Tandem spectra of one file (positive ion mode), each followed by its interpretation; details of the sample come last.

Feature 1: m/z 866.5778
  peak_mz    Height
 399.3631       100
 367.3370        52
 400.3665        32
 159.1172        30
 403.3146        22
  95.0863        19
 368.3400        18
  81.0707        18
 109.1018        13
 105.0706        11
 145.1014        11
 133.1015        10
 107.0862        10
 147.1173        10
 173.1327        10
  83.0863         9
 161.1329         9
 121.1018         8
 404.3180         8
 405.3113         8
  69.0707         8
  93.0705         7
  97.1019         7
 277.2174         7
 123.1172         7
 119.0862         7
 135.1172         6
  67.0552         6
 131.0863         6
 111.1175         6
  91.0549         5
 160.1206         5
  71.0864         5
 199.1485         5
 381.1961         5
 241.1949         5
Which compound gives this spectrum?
Low-mass fragments fit 161.1329 C12H17+, 159.1172 C12H15+, 147.1173 C11H15+, 145.1014 C11H13+, 135.1172 C10H15+, 133.1015 C10H13+, 131.0863 C10H11+, 123.1172 C9H15+, 121.1018 C9H13+, 119.0862 C9H11+, 111.1175 C8H15+, 109.1018 C8H13+, 107.0862 C8H11+, 105.0706 C8H9+, 97.1019 C7H13+, 95.0863 C7H11+, 93.0705 C7H9+, 91.0549 C7H7+, 83.0863 C6H11+, 81.0707 C6H9+, 71.0864 C5H11+, 69.0707 C5H9+, 67.0552 C5H7+. Elutes at 939 s.

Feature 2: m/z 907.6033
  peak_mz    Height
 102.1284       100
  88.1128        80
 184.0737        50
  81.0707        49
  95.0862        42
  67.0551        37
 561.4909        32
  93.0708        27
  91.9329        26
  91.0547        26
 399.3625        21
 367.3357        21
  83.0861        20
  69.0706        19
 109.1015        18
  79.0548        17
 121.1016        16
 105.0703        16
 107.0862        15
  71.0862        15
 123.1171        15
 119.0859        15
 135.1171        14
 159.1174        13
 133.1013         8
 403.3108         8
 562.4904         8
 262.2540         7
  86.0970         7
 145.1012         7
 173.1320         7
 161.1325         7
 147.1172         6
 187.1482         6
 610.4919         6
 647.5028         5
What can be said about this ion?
Low-mass fragments fit 159.1174 C12H15+, 147.1172 C11H15+, 135.1171 C10H15+, 133.1013 C10H13+, 123.1171 C9H15+, 121.1016 C9H13+, 119.0859 C9H11+, 109.1015 C8H13+, 107.0862 C8H11+, 105.0703 C8H9+, 102.1284 C6H16N+, 95.0862 C7H11+, 93.0708 C7H9+, 91.0547 C7H7+, 88.1128 C5H14N+, 86.0970 C5H12N+, 83.0861 C6H11+, 81.0707 C6H9+, 79.0548 C6H7+, 71.0862 C5H11+, 69.0706 C5H9+, 67.0551 C5H7+. Often a marker: 91.0547 (benzyl or tropylium); isomers are possible. Elutes at 944 s.

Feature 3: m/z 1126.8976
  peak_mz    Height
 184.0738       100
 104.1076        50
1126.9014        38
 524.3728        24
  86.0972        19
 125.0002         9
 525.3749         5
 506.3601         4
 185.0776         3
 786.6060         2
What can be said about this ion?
Low-mass fragments fit 104.1076 C5H14NO+, 86.0972 C5H12N+. Often a marker: 104.1076 (choline); isomers are possible. Elutes at 943 s.

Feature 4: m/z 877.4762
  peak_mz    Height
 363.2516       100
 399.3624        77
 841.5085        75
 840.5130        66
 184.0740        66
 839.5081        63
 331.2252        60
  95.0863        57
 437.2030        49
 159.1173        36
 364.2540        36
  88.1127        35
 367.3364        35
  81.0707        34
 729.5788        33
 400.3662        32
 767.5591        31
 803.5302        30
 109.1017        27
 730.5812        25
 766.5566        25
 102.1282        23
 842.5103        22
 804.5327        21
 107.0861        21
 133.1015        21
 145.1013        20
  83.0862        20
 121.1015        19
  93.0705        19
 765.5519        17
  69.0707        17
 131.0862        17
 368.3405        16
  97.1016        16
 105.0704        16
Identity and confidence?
Low-mass fragments fit 159.1173 C12H15+, 133.1015 C10H13+, 131.0862 C10H11+, 121.1015 C9H13+, 109.1017 C8H13+, 107.0861 C8H11+, 105.0704 C8H9+, 102.1282 C6H16N+, 97.1016 C7H13+, 95.0863 C7H11+, 93.0705 C7H9+, 88.1127 C5H14N+, 83.0862 C6H11+, 81.0707 C6H9+, 69.0707 C5H9+. Elutes at 942 s.

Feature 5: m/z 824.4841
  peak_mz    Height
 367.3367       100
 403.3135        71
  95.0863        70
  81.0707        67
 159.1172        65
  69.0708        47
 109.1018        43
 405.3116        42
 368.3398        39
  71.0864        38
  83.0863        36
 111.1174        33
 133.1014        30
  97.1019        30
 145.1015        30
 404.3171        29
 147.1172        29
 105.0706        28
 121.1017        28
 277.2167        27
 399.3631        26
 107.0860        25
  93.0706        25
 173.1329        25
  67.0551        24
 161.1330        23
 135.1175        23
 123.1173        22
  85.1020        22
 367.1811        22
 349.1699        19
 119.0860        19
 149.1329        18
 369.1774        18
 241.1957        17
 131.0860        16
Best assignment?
Low-mass fragments fit 161.1330 C12H17+, 159.1172 C12H15+, 149.1329 C11H17+, 147.1172 C11H15+, 145.1015 C11H13+, 135.1175 C10H15+, 133.1014 C10H13+, 131.0860 C10H11+, 123.1173 C9H15+, 121.1017 C9H13+, 119.0860 C9H11+, 111.1174 C8H15+, 109.1018 C8H13+, 107.0860 C8H11+, 105.0706 C8H9+, 97.1019 C7H13+, 95.0863 C7H11+, 93.0706 C7H9+, 85.1020 C6H13+, 83.0863 C6H11+, 81.0707 C6H9+, 71.0864 C5H11+, 69.0708 C5H9+, 67.0551 C5H7+. Elutes at 941 s.

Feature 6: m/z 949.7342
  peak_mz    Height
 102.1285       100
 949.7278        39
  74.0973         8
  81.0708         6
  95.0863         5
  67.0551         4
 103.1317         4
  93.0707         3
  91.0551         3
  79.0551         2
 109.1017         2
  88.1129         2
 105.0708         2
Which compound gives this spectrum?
Low-mass fragments fit 102.1285 C6H16N+, 81.0708 C6H9+, 74.0973 C4H12N+. Elutes at 940 s.

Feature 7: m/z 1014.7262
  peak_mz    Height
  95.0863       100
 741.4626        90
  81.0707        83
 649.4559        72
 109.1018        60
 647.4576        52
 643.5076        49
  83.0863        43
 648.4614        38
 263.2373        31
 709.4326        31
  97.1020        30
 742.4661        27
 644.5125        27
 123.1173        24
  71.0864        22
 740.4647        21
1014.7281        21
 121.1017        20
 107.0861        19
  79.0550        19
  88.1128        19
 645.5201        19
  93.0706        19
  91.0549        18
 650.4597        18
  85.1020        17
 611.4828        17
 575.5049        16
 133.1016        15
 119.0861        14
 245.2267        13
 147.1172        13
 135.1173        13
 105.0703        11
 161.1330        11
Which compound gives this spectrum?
Low-mass fragments fit 161.1330 C12H17+, 147.1172 C11H15+, 135.1173 C10H15+, 133.1016 C10H13+, 123.1173 C9H15+, 121.1017 C9H13+, 119.0861 C9H11+, 109.1018 C8H13+, 107.0861 C8H11+, 105.0703 C8H9+, 97.1020 C7H13+, 95.0863 C7H11+, 93.0706 C7H9+, 91.0549 C7H7+, 88.1128 C5H14N+, 85.1020 C6H13+, 83.0863 C6H11+, 81.0707 C6H9+, 79.0550 C6H7+, 71.0864 C5H11+. Often a marker: 91.0549 (benzyl or tropylium); isomers are possible. Elutes at 944 s.

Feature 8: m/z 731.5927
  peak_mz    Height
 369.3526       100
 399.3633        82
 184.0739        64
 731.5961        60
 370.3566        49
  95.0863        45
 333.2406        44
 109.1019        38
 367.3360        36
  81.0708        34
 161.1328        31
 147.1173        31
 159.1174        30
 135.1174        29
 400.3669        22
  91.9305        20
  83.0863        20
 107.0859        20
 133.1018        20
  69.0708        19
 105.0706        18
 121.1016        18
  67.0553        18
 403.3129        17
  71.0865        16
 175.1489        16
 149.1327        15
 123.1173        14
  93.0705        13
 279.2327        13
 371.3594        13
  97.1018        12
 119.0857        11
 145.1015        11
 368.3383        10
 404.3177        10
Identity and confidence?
Low-mass fragments fit 161.1328 C12H17+, 159.1174 C12H15+, 149.1327 C11H17+, 147.1173 C11H15+, 145.1015 C11H13+, 135.1174 C10H15+, 133.1018 C10H13+, 123.1173 C9H15+, 121.1016 C9H13+, 119.0857 C9H11+, 109.1019 C8H13+, 107.0859 C8H11+, 105.0706 C8H9+, 97.1018 C7H13+, 95.0863 C7H11+, 93.0705 C7H9+, 83.0863 C6H11+, 81.0708 C6H9+, 71.0865 C5H11+, 69.0708 C5H9+, 67.0553 C5H7+. Elutes at 940 s.

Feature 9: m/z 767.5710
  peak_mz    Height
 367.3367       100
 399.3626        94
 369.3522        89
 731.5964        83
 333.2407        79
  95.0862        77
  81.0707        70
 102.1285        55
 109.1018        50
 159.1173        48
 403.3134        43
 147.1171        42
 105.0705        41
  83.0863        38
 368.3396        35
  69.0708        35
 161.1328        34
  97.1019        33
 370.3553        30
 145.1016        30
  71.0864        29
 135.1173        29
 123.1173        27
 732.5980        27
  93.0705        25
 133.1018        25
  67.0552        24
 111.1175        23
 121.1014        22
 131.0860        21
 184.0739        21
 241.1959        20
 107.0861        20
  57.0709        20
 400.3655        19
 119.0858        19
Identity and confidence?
Neutral losses: HCl to 731.5964. Low-mass fragments fit 161.1328 C12H17+, 159.1173 C12H15+, 147.1171 C11H15+, 145.1016 C11H13+, 135.1173 C10H15+, 133.1018 C10H13+, 131.0860 C10H11+, 123.1173 C9H15+, 121.1014 C9H13+, 119.0858 C9H11+, 111.1175 C8H15+, 109.1018 C8H13+, 107.0861 C8H11+, 105.0705 C8H9+, 102.1285 C6H16N+, 97.1019 C7H13+, 95.0862 C7H11+, 93.0705 C7H9+, 83.0863 C6H11+, 81.0707 C6H9+, 71.0864 C5H11+, 69.0708 C5H9+, 67.0552 C5H7+, 57.0709 C4H9+. Elutes at 941 s.

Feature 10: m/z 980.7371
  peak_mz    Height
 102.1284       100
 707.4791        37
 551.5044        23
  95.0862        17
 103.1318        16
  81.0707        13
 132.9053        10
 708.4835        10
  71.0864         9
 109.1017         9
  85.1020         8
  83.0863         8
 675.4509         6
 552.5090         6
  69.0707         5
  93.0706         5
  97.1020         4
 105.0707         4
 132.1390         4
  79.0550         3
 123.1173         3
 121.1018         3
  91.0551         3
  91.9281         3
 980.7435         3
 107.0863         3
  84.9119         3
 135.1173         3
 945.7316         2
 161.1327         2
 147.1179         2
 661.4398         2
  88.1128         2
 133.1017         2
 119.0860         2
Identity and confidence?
Low-mass fragments fit 109.1017 C8H13+, 102.1284 C6H16N+, 95.0862 C7H11+, 85.1020 C6H13+, 83.0863 C6H11+, 81.0707 C6H9+, 71.0864 C5H11+. Elutes at 939 s.

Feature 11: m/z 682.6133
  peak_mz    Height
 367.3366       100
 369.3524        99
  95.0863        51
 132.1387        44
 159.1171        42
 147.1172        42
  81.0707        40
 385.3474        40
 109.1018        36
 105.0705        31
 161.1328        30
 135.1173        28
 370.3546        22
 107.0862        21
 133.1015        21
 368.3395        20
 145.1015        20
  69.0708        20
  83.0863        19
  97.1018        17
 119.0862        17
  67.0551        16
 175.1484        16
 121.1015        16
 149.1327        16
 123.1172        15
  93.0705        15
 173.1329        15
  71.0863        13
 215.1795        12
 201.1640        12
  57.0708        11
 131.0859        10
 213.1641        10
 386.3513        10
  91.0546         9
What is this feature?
Ion formula probably C45H80NO3+. (p = 0.70). Elutes at 943 s.
Fragment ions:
  57.0708 C4H9+
  67.0551 C5H7+
  69.0708 C5H9+
  71.0863 C5H11+
  81.0707 C6H9+
  83.0863 C6H11+
  91.0546 C7H7+
  93.0705 C7H9+
  95.0863 C7H11+
  97.1018 C7H13+
  105.0705 C8H9+
  107.0862 C8H11+
  109.1018 C8H13+
  119.0862 C9H11+
  121.1015 C9H13+
  123.1172 C9H15+
  131.0859 C10H11+
  133.1015 C10H13+
  135.1173 C10H15+
  145.1015 C11H13+
  147.1172 C11H15+
  149.1327 C11H17+
  159.1171 C12H15+
  161.1328 C12H17+
  173.1329 C13H17+
  175.1484 C13H19+
  201.1640 C15H21+
  213.1641 C16H21+
  215.1795 C16H23+
  367.3366 C27H43+
  369.3524 C27H45+
  385.3474 C27H45O+

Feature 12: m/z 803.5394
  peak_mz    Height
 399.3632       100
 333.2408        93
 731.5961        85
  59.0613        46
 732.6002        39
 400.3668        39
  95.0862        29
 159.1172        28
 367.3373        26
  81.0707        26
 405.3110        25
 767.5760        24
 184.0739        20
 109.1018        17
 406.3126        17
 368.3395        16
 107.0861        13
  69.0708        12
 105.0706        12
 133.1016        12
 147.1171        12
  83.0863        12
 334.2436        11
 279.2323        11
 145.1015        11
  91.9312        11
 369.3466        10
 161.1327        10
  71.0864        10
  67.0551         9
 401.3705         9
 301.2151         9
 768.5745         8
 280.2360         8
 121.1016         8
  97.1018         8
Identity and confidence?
Low-mass fragments fit 159.1172 C12H15+, 147.1171 C11H15+, 145.1015 C11H13+, 133.1016 C10H13+, 121.1016 C9H13+, 109.1018 C8H13+, 107.0861 C8H11+, 105.0706 C8H9+, 97.1018 C7H13+, 95.0862 C7H11+, 83.0863 C6H11+, 81.0707 C6H9+, 71.0864 C5H11+, 69.0708 C5H9+, 67.0551 C5H7+, 59.0613 C2H7N2+. Elutes at 941 s.

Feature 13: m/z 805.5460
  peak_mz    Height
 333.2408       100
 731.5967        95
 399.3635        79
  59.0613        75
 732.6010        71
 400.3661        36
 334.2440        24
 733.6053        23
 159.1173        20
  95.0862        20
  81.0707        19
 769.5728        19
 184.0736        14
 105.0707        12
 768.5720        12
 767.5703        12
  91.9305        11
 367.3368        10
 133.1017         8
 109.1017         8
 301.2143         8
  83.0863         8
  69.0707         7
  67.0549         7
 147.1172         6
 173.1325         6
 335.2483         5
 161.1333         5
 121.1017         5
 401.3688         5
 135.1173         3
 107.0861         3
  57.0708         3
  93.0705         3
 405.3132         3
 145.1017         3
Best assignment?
Neutral losses: HCl to 769.5728. Low-mass fragments fit 161.1333 C12H17+, 159.1173 C12H15+, 147.1172 C11H15+, 133.1017 C10H13+, 121.1017 C9H13+, 109.1017 C8H13+, 105.0707 C8H9+, 95.0862 C7H11+, 83.0863 C6H11+, 81.0707 C6H9+, 69.0707 C5H9+, 67.0549 C5H7+, 59.0613 C2H7N2+. Elutes at 940 s.

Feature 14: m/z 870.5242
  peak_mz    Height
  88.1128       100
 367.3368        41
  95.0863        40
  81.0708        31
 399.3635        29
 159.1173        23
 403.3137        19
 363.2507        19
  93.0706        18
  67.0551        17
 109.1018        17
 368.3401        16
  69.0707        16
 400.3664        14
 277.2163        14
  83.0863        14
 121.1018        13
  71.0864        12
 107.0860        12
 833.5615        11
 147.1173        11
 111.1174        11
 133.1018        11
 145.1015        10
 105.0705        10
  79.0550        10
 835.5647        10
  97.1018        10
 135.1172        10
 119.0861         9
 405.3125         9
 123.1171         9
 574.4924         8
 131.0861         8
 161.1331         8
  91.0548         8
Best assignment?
Low-mass fragments fit 161.1331 C12H17+, 159.1173 C12H15+, 147.1173 C11H15+, 145.1015 C11H13+, 135.1172 C10H15+, 133.1018 C10H13+, 131.0861 C10H11+, 123.1171 C9H15+, 121.1018 C9H13+, 119.0861 C9H11+, 111.1174 C8H15+, 109.1018 C8H13+, 107.0860 C8H11+, 105.0705 C8H9+, 97.1018 C7H13+, 95.0863 C7H11+, 93.0706 C7H9+, 91.0548 C7H7+, 88.1128 C5H14N+, 83.0863 C6H11+, 81.0708 C6H9+, 79.0550 C6H7+, 71.0864 C5H11+, 69.0707 C5H9+, 67.0551 C5H7+. Elutes at 940 s.

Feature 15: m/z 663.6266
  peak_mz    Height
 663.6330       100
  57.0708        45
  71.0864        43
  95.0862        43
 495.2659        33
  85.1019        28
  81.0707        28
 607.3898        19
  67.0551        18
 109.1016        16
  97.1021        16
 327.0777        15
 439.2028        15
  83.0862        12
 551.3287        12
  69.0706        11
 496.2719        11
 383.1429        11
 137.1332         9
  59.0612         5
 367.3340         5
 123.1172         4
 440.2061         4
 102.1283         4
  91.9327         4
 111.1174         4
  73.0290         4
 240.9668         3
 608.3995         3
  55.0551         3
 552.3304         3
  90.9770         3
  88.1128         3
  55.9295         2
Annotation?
Ion formula probably C43H83O4+. Elutes at 944 s.
Fragment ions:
  55.0551 C4H7+
  57.0708 C4H9+
  67.0551 C5H7+
  69.0706 C5H9+
  71.0864 C5H11+
  73.0290 C3H5O2+
  81.0707 C6H9+
  83.0862 C6H11+
  85.1019 C6H13+
  95.0862 C7H11+
  97.1021 C7H13+
  109.1016 C8H13+
  111.1174 C8H15+
  123.1172 C9H15+
  137.1332 C10H17+
  663.6330 precursor

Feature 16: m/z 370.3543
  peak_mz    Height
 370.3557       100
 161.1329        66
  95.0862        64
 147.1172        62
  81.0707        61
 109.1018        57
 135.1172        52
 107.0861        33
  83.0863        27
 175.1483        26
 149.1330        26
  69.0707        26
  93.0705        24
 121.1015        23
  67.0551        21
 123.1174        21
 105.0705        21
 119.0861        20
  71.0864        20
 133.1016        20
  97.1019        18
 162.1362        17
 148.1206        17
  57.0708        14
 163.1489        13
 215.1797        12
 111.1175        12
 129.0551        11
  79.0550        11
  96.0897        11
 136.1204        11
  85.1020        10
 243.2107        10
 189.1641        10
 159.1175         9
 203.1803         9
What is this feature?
The ion is C27H45+. Class: Steroids and steroid derivatives. The selected precursor is its M+1 isotope peak. (p = 0.97). Elutes at 944 s.

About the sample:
Source: Homo sapiens
Instrument: Q-Exactive
Preparation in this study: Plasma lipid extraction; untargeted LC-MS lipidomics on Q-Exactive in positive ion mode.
Material: plasma
Clinical group: normal control
Method: positive mode LC-MS, Q-Exactive
Title: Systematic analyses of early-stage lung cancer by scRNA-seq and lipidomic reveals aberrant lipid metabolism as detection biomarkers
